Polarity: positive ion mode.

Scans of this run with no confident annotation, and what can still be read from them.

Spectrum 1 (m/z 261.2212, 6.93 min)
* (261.2216;100) "C18H29O+ (precursor)"
* (243.2112;53) "C18H27+ (loss of H2O)"
* (163.1122;9) "C11H15O+ (loss of C7H14)"
* (147.1173;11) "C11H15+"
* (137.1322;10) "C10H17+"
* (135.1171;11) "C10H15+"
* (121.1014;24) "C9H13+"
* (109.1015;11) "C8H13+"
* (107.0859;11) "C8H11+"
* (95.0856;35) "C7H11+"
* (93.0701;20) "C7H9+"
* (90.9768;97)
* (81.0701;29) "C6H9+"
* (67.0547;18) "C5H7+"
Result: The ion is C18H29O+. Confidence 1.00.

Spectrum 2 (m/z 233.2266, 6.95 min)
* (233.2267;41) "C17H29+ (precursor)"
* (167.0229;26)
* (149.0124;100)
* (135.1171;34) "C10H15+ (loss of C7H14)"
* (131.0017;25)
* (121.1012;37) "C9H13+"
* (109.1015;24) "C8H13+"
* (95.0856;52) "C7H11+"
* (93.0701;18) "C7H9+"
* (81.0700;34) "C6H9+"
* (71.0859;20) "C5H11+"
* (67.0546;19) "C5H7+"
* (57.0705;29) "C4H9+"
* (56.9654;15)
Result: Best ion formula, uncertain: C17H29+. Confidence 0.76.

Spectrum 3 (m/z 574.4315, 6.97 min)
* (507.3680;21) "C30H51O6+ (loss of CH9NO2)"
* (337.2748;21) "C21H37O3+"
* (245.1385;69) "C12H21O5+"
* (227.1281;100) "C12H19O4+"
* (189.1120;39) "C9H17O4+"
* (184.0736;22) "C9H12O4+•"
* (125.0959;41) "C8H13O+"
* (109.1014;23) "C8H13+"
* (104.1072;34)
* (97.1013;32) "C7H13+"
* (95.0858;21) "C7H11+"
* (93.0700;12) "C7H9+"
* (83.0856;22) "C6H11+"
* (81.0702;11) "C6H9+"
Result: Best ion formula, uncertain: C31H60NO8+. Confidence 0.57.

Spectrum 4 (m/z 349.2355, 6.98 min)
* (349.2360;100) "C19H34NaO4+ (precursor)"
* (179.1429;8) "C12H19O+"
* (135.1170;3) "C10H15+"
* (123.0805;9) "C8H11O+"
* (121.1012;3) "C9H13+"
* (119.0858;3) "C9H11+"
* (105.0701;3) "C8H9+"
* (95.0856;7) "C7H11+"
* (90.9767;4)
* (89.0599;4)
* (81.0702;4) "C6H9+"
* (67.0546;4) "C5H7+"
* (62.0605;26)
* (57.0705;8) "C4H9+"
Result: Best ion formula, uncertain: C19H34NaO4+. Another ion of the same compound would help confirm this. Confidence 0.72.

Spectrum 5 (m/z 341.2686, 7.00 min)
* (341.2673;100) "C20H37O4+ (precursor)"
* (305.2466;19) "C20H33O2+ (loss of 2 H2O)"
* (293.2127;5) "C18H29O3+ (loss of C2H8O)"
* (277.2525;5) "C19H33O+ (loss of CH2O2 + H2O)"
* (277.2177;4) "C18H29O2+ (loss of C2H8O2)"
* (111.1171;4) "C8H15+"
* (109.1011;5) "C8H13+"
* (107.0860;5) "C8H11+"
* (97.1011;5) "C7H13+"
* (95.0856;12) "C7H11+"
* (83.0858;9) "C6H11+"
* (81.0701;15) "C6H9+"
* (69.0703;10) "C5H9+"
* (67.0546;4) "C5H7+"
Result: Ion C20H37O4+, likely [M+H]+ of C20H36O4; structure open. Confidence 0.70.

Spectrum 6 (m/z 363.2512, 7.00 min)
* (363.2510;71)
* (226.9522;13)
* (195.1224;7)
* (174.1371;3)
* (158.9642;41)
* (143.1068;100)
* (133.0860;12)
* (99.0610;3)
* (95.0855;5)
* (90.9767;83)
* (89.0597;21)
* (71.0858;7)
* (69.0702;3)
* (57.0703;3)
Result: The ion is C20H36NaO4+. Another ion of the same compound would help confirm this.

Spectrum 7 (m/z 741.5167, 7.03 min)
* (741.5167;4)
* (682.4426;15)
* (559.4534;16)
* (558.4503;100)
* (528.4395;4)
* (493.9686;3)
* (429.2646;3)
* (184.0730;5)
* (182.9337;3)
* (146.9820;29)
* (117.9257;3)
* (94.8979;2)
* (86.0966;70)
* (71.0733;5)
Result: Neutral losses: C3H9N to 682.4426. Low-mass fragments fit 86.0966 C5H12N+. No confident formula. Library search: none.

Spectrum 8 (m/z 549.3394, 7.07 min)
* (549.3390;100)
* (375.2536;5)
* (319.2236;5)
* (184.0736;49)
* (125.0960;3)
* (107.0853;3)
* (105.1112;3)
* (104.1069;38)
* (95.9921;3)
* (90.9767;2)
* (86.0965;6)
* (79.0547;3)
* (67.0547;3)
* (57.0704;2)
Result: Low-mass fragments fit 107.0853 C8H11+, 104.1069 C5H14NO+, 86.0965 C5H12N+, 79.0547 C6H7+, 67.0547 C5H7+. Commonly read as 104.1069 (choline), though other structures fit. No confident formula. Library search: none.

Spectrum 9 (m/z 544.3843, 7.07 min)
* (509.3466;45) "C29H49O7+ (loss of H2O + NH3)"
* (341.2075;28)
* (231.1227;41) "C11H19O5+"
* (213.1127;100) "C11H17O4+"
* (184.0741;19) "C9H12O4+•"
* (183.1381;56) "C11H19O2+"
* (175.0969;25) "C8H15O4+"
* (121.1013;19) "C9H13+"
* (111.0808;23) "C7H11O+"
* (109.1015;20) "C8H13+"
* (104.1072;21)
* (95.0858;25) "C7H11+"
* (83.0857;41) "C6H11+"
* (81.0703;25) "C6H9+"
Result: Best ion formula, uncertain: C29H54NO8+. Confidence 0.82.

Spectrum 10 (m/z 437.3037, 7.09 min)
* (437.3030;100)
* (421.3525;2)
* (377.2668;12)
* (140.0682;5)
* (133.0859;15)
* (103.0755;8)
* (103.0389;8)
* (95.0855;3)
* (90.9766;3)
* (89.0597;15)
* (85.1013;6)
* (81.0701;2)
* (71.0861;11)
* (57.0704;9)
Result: Low-mass fragments fit 103.0755 C5H11O2+, 103.0389 C4H7O3+, 95.0855 C7H11+, 89.0597 C4H9O2+, 85.1013 C6H13+, 81.0701 C6H9+, 71.0861 C5H11+, 57.0704 C4H9+. Commonly read as 89.0597 (polyethylene glycol unit), though other structures fit. No confident formula. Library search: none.

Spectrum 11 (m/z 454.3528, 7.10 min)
* (419.3144;17) "C26H43O4+ (loss of H2O + NH3)"
* (401.3051;28) "C26H41O3+ (loss of 2 H2O + NH3)"
* (391.3209;28) "C25H43O3+ (loss of CH5NO2)"
* (383.2951;18) "C26H39O2+ (loss of H9NO3)"
* (373.3107;34) "C25H41O2+ (loss of CH7NO3)"
* (355.2179;7)
* (315.1910;20)
* (147.1175;8) "C11H15+"
* (143.0705;100) "C7H11O3+"
* (135.1173;8) "C10H15+"
* (125.0594;8) "C7H9O2+"
* (97.1016;13) "C7H13+"
* (95.0858;17) "C7H11+"
* (81.0702;8) "C6H9+"
Result: Ion C26H48NO5+, likely [M+NH4]+ of C26H44O5; structure open. Confidence 0.90.
Candidates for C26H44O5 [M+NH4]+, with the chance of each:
  CCCCCCCCC=CCCCCCCCC=C1CC(CO)(COC(C)=O)OC1=O 7%
  stolonic acid B, CCCCC=CC=CCCCCCCCCC1CCC(C2CCC(CC(=O)O)OO2)O1 7%
  other 86%

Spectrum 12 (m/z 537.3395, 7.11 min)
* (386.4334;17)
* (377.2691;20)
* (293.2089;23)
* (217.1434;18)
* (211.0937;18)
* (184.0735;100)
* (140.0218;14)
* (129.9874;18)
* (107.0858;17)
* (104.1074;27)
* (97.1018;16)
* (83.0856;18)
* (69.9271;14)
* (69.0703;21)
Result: Low-mass fragments fit 107.0858 C8H11+, 104.1074 C5H14NO+, 97.1018 C7H13+, 83.0856 C6H11+, 69.0703 C5H9+. Commonly read as 104.1074 (choline), though other structures fit. No confident formula. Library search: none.

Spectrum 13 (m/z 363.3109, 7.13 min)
* (317.6945;3)
* (226.9524;14)
* (195.1235;18) "C8H19O5+"
* (158.9643;47)
* (151.0963;4)
* (133.0862;30)
* (126.0226;3)
* (107.0706;3)
* (90.9767;100)
* (89.0598;93)
* (85.1013;16) "C6H13+"
* (71.0859;26) "C5H11+"
* (69.0704;3)
* (57.0704;27) "C4H9+"
Result: [M+H]+ of C20H42O5; a weak lead is 3,6,9,12-Tetraoxatetracosan-1-ol, CCCCCCCCCCCCOCCOCCOCCOCCO or something close to it. Class: Organooxygen compounds. Confidence 0.60.
Candidates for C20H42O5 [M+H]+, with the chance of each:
  3,6,9,12-Tetraoxatetracosan-1-ol, CCCCCCCCCCCCOCCOCCOCCOCCO 60%
  2-[2-[2-[2-(3-methylundecoxy)ethoxy]ethoxy]ethoxy]ethanol, CCCCCCCCC(C)CCOCCOCCOCCOCCO 4%
  2-[2-[2-[2-(5-methylundecoxy)ethoxy]ethoxy]ethoxy]ethanol, CCCCCCC(C)CCCCOCCOCCOCCOCCO 3%
  other 33%

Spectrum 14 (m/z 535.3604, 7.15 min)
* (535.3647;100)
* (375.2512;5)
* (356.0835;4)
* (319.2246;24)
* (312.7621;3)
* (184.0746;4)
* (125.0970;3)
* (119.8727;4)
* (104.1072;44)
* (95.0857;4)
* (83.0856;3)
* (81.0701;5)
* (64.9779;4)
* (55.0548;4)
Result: Low-mass fragments fit 125.0970 C8H13O+, 104.1072 C5H14NO+, 95.0857 C7H11+, 83.0856 C6H11+, 81.0701 C6H9+, 55.0548 C4H7+. Commonly read as 104.1072 (choline), though other structures fit. No confident formula. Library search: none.

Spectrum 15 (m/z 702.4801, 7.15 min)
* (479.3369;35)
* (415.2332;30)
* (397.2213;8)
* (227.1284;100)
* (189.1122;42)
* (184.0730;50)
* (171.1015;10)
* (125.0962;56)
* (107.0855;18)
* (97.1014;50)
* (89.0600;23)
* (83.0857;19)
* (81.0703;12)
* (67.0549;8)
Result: Low-mass fragments fit 125.0962 C8H13O+, 107.0855 C8H11+, 97.1014 C7H13+, 89.0600 C4H9O2+, 83.0857 C6H11+, 81.0703 C6H9+, 67.0549 C5H7+. Commonly read as 89.0600 (polyethylene glycol unit), though other structures fit. No confident formula. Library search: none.

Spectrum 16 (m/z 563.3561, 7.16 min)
* (563.3561;100) "C30H52NaO8+ (precursor)"
* (391.2455;2) "C21H36NaO5+"
* (375.2506;17) "C21H36NaO4+"
* (319.2245;27) "C18H32NaO3+"
* (293.0450;2)
* (267.1209;7) "C12H20NaO5+"
* (211.0949;3) "C9H16NaO4+"
* (189.1123;4) "C9H17O4+"
* (169.1227;2) "C10H17O2+"
* (126.0550;2)
* (125.0964;6) "C8H13O+"
* (97.1011;3) "C7H13+"
* (83.0858;2) "C6H11+"
* (81.0701;2) "C6H9+"
Result: Best ion formula, uncertain: C30H52NaO8+.

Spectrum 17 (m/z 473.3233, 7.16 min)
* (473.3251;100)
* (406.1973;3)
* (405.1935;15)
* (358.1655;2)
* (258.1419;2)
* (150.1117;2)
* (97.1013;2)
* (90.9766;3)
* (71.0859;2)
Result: Low-mass fragments fit 97.1013 C7H13+, 71.0859 C5H11+. No confident formula. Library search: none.

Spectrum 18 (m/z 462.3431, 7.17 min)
* (427.3085;31)
* (257.2119;100) "C15H29O3+"
* (245.1389;73) "C12H21O5+"
* (227.1277;76) "C12H19O4+"
* (211.0953;58)
* (189.1126;46) "C9H17O4+"
* (183.0410;10)
* (125.0962;54) "C8H13O+"
* (107.0859;12) "C8H11+"
* (97.1014;45) "C7H13+"
* (95.0857;13) "C7H11+"
* (83.0858;10) "C6H11+"
* (57.0703;27) "C4H9+"
* (55.0550;10) "C4H7+"
Result: Best ion formula, uncertain: C24H48NO7+.

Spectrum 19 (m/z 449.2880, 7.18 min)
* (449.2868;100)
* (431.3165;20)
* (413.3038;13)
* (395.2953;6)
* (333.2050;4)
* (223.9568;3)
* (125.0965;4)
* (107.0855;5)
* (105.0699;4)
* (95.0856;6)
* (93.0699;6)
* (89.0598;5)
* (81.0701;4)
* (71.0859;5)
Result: Low-mass fragments fit 125.0965 C8H13O+, 107.0855 C8H11+, 105.0699 C8H9+, 95.0856 C7H11+, 93.0699 C7H9+, 89.0598 C4H9O2+, 81.0701 C6H9+, 71.0859 C5H11+. Commonly read as 89.0598 (polyethylene glycol unit), though other structures fit. No confident formula. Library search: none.

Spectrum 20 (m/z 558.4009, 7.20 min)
* (523.3632;60) "C30H51O7+ (loss of H2O + NH3)"
* (353.2688;29) "C21H37O4+"
* (279.2317;38) "C18H31O2+"
* (245.1385;59) "C12H21O5+"
* (227.1281;100) "C12H19O4+"
* (189.1124;41) "C9H17O4+"
* (183.1381;34) "C11H19O2+"
* (125.0962;56) "C8H13O+"
* (109.1013;23) "C8H13+"
* (97.1013;37) "C7H13+"
* (95.0856;28) "C7H11+"
* (83.0857;19) "C6H11+"
* (81.0701;29) "C6H9+"
* (67.0546;24) "C5H7+"
Result: Best ion formula, uncertain: C30H56NO8+.

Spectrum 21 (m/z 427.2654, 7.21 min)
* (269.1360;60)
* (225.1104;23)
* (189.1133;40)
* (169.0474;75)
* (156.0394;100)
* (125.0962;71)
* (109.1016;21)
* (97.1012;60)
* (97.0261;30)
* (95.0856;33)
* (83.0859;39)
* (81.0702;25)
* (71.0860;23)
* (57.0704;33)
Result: Low-mass fragments fit 109.1016 C8H13+, 97.1012 C7H13+, 95.0856 C7H11+, 83.0859 C6H11+, 81.0702 C6H9+, 71.0860 C5H11+, 57.0704 C4H9+. Candidate ion formulas, none certain: C21H40NaO7+ (score 0.12, explains 100%). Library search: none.

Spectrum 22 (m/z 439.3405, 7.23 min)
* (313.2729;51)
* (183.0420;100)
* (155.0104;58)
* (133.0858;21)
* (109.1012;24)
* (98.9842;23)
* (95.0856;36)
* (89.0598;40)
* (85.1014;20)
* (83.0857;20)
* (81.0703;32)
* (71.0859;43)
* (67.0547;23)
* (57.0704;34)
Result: Low-mass fragments fit 109.1012 C8H13+, 95.0856 C7H11+, 89.0598 C4H9O2+, 85.1014 C6H13+, 83.0857 C6H11+, 81.0703 C6H9+, 71.0859 C5H11+, 67.0547 C5H7+, 57.0704 C4H9+. Commonly read as 89.0598 (polyethylene glycol unit), though other structures fit. No confident formula. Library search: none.

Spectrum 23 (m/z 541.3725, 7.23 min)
* (523.3630;36) "C30H51O7+ (loss of H2O)"
* (279.2318;65) "C18H31O2+"
* (245.1384;49) "C12H21O5+"
* (227.1282;100) "C12H19O4+"
* (189.1123;45) "C9H17O4+"
* (183.1376;34) "C11H19O2+"
* (125.0961;50) "C8H13O+"
* (109.1013;36) "C8H13+"
* (107.0858;28) "C8H11+"
* (97.1013;51) "C7H13+"
* (95.0856;61) "C7H11+"
* (81.0701;69) "C6H9+"
* (69.0702;31) "C5H9+"
* (67.0547;54) "C5H7+"
Result: Best ion formula, uncertain: C30H53O8+. Confidence 0.56.

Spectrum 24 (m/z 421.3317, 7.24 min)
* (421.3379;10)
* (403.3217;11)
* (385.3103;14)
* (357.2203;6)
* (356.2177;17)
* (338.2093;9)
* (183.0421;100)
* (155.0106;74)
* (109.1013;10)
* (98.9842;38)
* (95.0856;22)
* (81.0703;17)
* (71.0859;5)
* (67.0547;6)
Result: Best ion formula, uncertain: C26H45O4+. Much of the strong signal is not assigned to this ion.

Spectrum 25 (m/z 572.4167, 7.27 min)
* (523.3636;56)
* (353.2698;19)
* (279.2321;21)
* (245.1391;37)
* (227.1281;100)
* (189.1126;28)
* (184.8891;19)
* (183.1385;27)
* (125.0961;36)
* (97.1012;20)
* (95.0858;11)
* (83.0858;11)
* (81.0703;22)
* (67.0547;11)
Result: Low-mass fragments fit 97.1012 C7H13+, 95.0858 C7H11+, 83.0858 C6H11+, 81.0703 C6H9+, 67.0547 C5H7+. Candidate ion formulas, none certain: C31H58NO8+ (score 0.45, explains 95%). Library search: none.

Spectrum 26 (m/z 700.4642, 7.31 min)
* (495.3308;39) "C28H47O7+"
* (415.2279;15)
* (397.2245;21) "C21H33O7+"
* (251.2006;17) "C16H27O2+"
* (245.1397;8) "C12H21O5+"
* (227.1281;100) "C12H19O4+"
* (189.1118;33) "C9H17O4+"
* (155.1070;39) "C9H15O2+"
* (141.1278;17) "C9H17O+"
* (125.0962;54) "C8H13O+"
* (109.1014;9) "C8H13+"
* (97.1012;31) "C7H13+"
* (95.0855;9) "C7H11+"
* (81.0701;20) "C6H9+"
Result: [M+NH4]+ of C37H62O11; a weak lead is Dereplicator Identification - 26-deoxylaidlomycin, CCC(=O)OC(C(C)C(=O)O)C(C)C1OC2(CCC(C)(C3CCC(C)(C4OC(C5OC(C)(O)C(C)CC5C)CC4C)O3)O2)CC(O)C1C or something close to it. Confidence 0.66.
Candidates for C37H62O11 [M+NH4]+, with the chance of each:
  Dereplicator Identification - 26-deoxylaidlomycin, CCC(=O)OC(C(C)C(=O)O)C(C)C1OC2(CCC(C)(C3CCC(C)(C4OC(C5OC(C)(O)C(C)CC5C)CC4C)O3)O2)CC(O)C1C 15%
  C=C(C)C1CCC2(C)C(CC(O)C3C(C(C)(CCC(O)C(C)(C)O)OC4OC(COC(C)=O)C(O)C4O)CCC32C)C1(C)CCC(=O)O 4%
  other 81%

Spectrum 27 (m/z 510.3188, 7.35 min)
* (342.3089;1)
* (341.3045;12) "C21H41O3+"
* (233.0760;1)
* (184.0738;4)
* (155.0109;2)
* (104.1071;19) "C5H14NO+"
* (95.0855;2)
* (90.9767;5)
* (85.1013;2)
* (83.0858;2)
* (81.0703;1)
* (72.0447;100) "C3H6NO+"
* (71.0860;1)
* (57.0704;2)
Result: Best ion formula, uncertain: C24H49NO8P+. Another ion of the same compound would help confirm this. Confidence 0.51.

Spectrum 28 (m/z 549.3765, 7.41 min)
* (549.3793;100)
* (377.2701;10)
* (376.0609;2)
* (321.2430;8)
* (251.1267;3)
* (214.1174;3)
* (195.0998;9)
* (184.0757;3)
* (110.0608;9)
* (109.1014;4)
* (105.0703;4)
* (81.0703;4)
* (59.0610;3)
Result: Low-mass fragments fit 110.0608 C6H8NO+, 109.1014 C8H13+, 105.0703 C8H9+, 81.0703 C6H9+, 59.0610 C2H7N2+. No confident formula. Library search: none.

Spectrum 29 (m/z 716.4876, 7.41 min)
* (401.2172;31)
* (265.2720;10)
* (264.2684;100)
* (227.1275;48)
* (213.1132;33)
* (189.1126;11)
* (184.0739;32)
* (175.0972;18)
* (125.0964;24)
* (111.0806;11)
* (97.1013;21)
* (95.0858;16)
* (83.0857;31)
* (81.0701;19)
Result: Low-mass fragments fit 125.0964 C8H13O+, 111.0806 C7H11O+, 97.1013 C7H13+, 95.0858 C7H11+, 83.0857 C6H11+, 81.0701 C6H9+. Candidate ion formulas, none certain: C38H71NO9P+ (score 0.36, explains 93%); C45H66NO6+ (score 0.24, explains 90%); C37H70N3O8S+ (score 0.09, explains 96%). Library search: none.
